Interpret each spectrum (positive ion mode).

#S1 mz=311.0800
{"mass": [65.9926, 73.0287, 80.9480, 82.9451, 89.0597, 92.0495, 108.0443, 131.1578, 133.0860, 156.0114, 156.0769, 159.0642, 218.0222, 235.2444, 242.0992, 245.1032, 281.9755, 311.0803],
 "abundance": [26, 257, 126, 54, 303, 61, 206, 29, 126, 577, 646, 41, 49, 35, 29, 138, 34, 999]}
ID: [M+H]+ of C12H14N4O4S; best candidate, uncertain: Sulfadimethoxine, COc1cc(NS(=O)(=O)c2ccc(N)cc2)nc(OC)n1. Likely class: Benzene and substituted derivatives. It comes off at 86 s.
Possible structures for C12H14N4O4S [M+H]+ (probability): Sulfadimethoxine, COc1cc(NS(=O)(=O)c2ccc(N)cc2)nc(OC)n1 (62%) | sulphamoprine, COc1cc(OC)nc(NS(=O)(=O)c2ccc(N)cc2)n1 (22%) | Sulfadoxine, COc1ncnc(NS(=O)(=O)c2ccc(N)cc2)c1OC (7%) | something else (9%)
Peak assignments: 73.0287 = C3H5O2+ | 89.0597 = C4H9O2+ | 92.0495 = C6H6N+ | 108.0443 = C6H6NO+ | 156.0114 = C6H6NO2S+ | 156.0769 = C6H10N3O2+ | 218.0222 = C6H8N3O4S+ (C6H7N lost) | 245.1032 = C12H13N4O2+ (H2O2S lost) | 311.0803 = C12H15N4O4S+ (precursor)

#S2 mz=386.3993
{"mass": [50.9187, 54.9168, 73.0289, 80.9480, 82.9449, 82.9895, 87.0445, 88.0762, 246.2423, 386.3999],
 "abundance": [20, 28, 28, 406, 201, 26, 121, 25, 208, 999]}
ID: Composition C24H52NO2+; not identified further. This scan alone may not settle the call. It comes off at 139 s.

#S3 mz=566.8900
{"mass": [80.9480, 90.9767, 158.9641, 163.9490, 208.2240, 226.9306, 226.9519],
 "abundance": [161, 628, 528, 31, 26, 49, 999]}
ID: Reads as inorganic or metal-containing ion. It comes off at 170 s.

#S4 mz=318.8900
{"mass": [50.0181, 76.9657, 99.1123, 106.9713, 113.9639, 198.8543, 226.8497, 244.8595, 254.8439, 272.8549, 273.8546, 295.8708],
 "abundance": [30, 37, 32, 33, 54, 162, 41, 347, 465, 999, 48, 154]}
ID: Reads as inorganic or metal-containing ion. It comes off at 180 s.

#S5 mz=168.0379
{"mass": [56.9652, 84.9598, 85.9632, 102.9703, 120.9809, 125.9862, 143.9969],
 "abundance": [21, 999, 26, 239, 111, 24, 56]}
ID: Reads as inorganic or metal-containing ion. It comes off at 240 s.

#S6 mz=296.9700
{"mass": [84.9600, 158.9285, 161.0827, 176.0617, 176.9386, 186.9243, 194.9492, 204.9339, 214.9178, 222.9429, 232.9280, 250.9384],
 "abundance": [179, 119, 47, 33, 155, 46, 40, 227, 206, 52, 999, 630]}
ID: Reads as inorganic or metal-containing ion. It comes off at 250 s.

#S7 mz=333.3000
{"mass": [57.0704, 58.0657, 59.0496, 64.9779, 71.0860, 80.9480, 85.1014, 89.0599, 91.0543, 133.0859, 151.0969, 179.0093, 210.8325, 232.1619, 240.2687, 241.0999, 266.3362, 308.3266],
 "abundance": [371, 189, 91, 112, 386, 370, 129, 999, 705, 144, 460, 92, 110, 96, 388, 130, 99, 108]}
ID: Tentatively 2-[2-(2-tridecoxyethoxy)ethoxy]ethanol, CCCCCCCCCCCCCOCCOCCOCCO or a related isomer (C19H40O4, [M+H]+). Likely class: Organooxygen compounds. It comes off at 335 s.
Possible structures for C19H40O4 [M+H]+ (probability): 2-[2-(2-tridecoxyethoxy)ethoxy]ethanol, CCCCCCCCCCCCCOCCOCCOCCO (53%) | 2-[2-[2-(11-methyldodecoxy)ethoxy]ethoxy]ethanol, CC(C)CCCCCCCCCCOCCOCCOCCO (6%) | something else (41%)
Peak assignments: 57.0704 = C4H9+ | 59.0496 = C3H7O+ | 71.0860 = C5H11+ | 85.1014 = C6H13+ | 91.0543 = C7H7+ | 151.0969 = C6H15O4+

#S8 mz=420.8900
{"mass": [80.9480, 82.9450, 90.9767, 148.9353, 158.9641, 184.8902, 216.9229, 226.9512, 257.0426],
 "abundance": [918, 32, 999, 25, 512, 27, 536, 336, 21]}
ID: Reads as inorganic or metal-containing ion. It comes off at 350 s.

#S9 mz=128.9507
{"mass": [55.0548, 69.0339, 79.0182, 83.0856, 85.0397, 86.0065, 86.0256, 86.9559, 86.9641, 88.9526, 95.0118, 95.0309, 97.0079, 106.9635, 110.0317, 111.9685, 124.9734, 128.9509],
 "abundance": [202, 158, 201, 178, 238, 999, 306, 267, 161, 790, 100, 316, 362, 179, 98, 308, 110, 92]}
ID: Not annotated. It comes off at 443 s.

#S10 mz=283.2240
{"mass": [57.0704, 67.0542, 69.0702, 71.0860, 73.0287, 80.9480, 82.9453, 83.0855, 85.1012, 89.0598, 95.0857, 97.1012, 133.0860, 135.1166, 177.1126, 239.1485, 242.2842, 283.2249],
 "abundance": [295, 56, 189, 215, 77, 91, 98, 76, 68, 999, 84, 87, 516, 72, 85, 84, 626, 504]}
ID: Ion formula probably C15H32NaO3+. It comes off at 540 s.
Possible structures for C15H32O3 [M+Na]+ (probability): 2-(2-undecoxyethoxy)ethanol, CCCCCCCCCCCOCCOCCO (9%) | something else (91%)
Peak assignments: 57.0704 = C4H9+ | 67.0542 = C5H7+ | 69.0702 = C5H9+ | 71.0860 = C5H11+ | 73.0287 = C3H5O2+ | 83.0855 = C6H11+ | 85.1012 = C6H13+ | 95.0857 = C7H11+ | 97.1012 = C7H13+ | 135.1166 = C10H15+ | 283.2249 = C15H32NaO3+ (precursor)

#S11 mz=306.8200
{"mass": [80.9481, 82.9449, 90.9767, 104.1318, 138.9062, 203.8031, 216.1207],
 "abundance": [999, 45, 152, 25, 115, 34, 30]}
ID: Reads as inorganic or metal-containing ion. It comes off at 562 s.

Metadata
Instrument: Q Exactive
This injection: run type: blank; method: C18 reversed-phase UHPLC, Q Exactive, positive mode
Title: EMP 500 Metabolomics
Repository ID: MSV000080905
